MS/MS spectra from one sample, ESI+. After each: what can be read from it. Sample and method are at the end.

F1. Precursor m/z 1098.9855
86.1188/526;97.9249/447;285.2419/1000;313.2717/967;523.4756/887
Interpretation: Ion formula probably C66H132NO10+.
Peak formulas, by exact mass: m/z 285.2419 C17H33O3+ | m/z 313.2717 C19H37O3+

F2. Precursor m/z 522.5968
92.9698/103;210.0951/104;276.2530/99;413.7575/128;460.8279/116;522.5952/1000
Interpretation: Ion formula probably C36H76N+.

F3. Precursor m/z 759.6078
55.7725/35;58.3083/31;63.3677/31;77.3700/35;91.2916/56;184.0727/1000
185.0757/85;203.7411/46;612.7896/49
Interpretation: Ion formula probably C43H85NO7P+.

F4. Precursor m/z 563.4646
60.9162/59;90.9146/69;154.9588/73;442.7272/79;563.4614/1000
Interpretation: Composition C33H64NaO5+; not identified further. Another ion of the same compound would help confirm this.

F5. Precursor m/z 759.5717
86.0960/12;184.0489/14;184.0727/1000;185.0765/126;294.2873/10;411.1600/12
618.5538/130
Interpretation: Composition C42H81NO8P+; not identified further. Class: Glycerophospholipids. What was isolated is the M+1 isotope of that ion.

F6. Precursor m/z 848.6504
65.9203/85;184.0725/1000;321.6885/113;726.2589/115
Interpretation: C50H91NO7P+; most likely C50H90NO7P as [M+H]+. No structure assigned. Class: Glycerophospholipids.
Peak formulas, by exact mass: m/z 184.0725 C5H15NO4P+

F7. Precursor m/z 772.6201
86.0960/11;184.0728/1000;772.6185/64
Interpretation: C44H87NO7P+; most likely C44H86NO7P as [M+H]+. No structure assigned. Class: Glycerophospholipids.
Peak formulas, by exact mass: m/z 184.0728 C5H15NO4P+ | m/z 772.6185 precursor

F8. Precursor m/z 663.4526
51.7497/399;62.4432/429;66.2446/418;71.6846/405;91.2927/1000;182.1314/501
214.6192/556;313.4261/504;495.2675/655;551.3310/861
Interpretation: Ion formula probably C42H64O4P+. Another ion of the same compound would help confirm this. Much of the strong signal is not assigned to this ion.

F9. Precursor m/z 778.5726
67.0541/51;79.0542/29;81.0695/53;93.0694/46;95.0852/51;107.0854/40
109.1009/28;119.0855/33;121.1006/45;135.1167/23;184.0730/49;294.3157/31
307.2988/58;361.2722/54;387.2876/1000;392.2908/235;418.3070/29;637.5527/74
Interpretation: Tentatively the lipid PE O-40:6 (C45H80NO7P, [M+H]+).
Peak formulas, by exact mass: m/z 67.0541 C5H7+ | m/z 81.0695 C6H9+ | m/z 93.0694 C7H9+ | m/z 95.0852 C7H11+ | m/z 121.1006 C9H13+ | m/z 184.0730 C5H15NO4P+ | m/z 307.2988 C21H39O+ | m/z 361.2722 C23H37O3+ | m/z 387.2876 C25H39O3+ | m/z 392.2908 C20H43NO4P+ | m/z 637.5527 C43H73O3+

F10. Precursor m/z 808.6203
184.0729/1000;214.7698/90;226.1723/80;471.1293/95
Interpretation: C47H87NO7P+; most likely C47H86NO7P as [M+H]+. No structure assigned. Class: Glycerophospholipids.
Peak formulas, by exact mass: m/z 184.0729 C5H15NO4P+

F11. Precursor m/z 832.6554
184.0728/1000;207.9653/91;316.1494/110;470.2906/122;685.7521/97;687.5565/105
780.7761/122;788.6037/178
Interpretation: Tentatively the lipid PC O-42:5 (C50H92NO7P, [M+H-H2O]+).
Peak formulas, by exact mass: m/z 184.0728 C5H15NO4P+ | m/z 788.6037 C48H85O6P+•

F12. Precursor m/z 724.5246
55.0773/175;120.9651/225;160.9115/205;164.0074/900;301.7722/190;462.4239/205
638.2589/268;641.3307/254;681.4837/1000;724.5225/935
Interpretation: Ion formula probably C39H76NNaO7P+. Another ion of the same compound would help confirm this.
Peak formulas, by exact mass: m/z 164.0074 C2H8NNaO4P+ | m/z 681.4837 C37H71NaO7P+ | m/z 724.5225 precursor

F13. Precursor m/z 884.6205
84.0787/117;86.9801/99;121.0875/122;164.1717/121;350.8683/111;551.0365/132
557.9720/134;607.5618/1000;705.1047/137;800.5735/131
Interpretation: Ion formula probably C45H91NO13P+.
Peak formulas, by exact mass: m/z 607.5618 C39H75O4+

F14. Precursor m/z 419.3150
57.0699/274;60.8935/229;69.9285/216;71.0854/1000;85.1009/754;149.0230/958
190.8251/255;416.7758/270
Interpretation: Formula candidates: C26H43O4+ (score 0.66, explains 63%). Top candidate: [M+H]+ of C26H42O4. Assuming C26H43O4+: main product ions: 149.0230 C8H5O3+, 85.1009 C6H13+, 71.0854 C5H11+, 57.0699 C4H9+. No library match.

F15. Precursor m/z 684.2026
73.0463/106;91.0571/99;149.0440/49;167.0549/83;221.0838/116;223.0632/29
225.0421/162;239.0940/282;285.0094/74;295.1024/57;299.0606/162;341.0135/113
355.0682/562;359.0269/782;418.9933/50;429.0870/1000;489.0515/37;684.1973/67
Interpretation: Reads as siloxane background ion.

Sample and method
Species: Homo sapiens
MS platform: Thermo Q Exactive Orbitrap
Extract: butanol-methanol 1:1
Strain: CWR22res
Genotype: empty vector control
Material: prostate cancer cells
This injection: chromatography: Reversed phase; Acquity CSH C18 (100 x 2.1mm, 1.7um); condition: CWR22res_EV
Title: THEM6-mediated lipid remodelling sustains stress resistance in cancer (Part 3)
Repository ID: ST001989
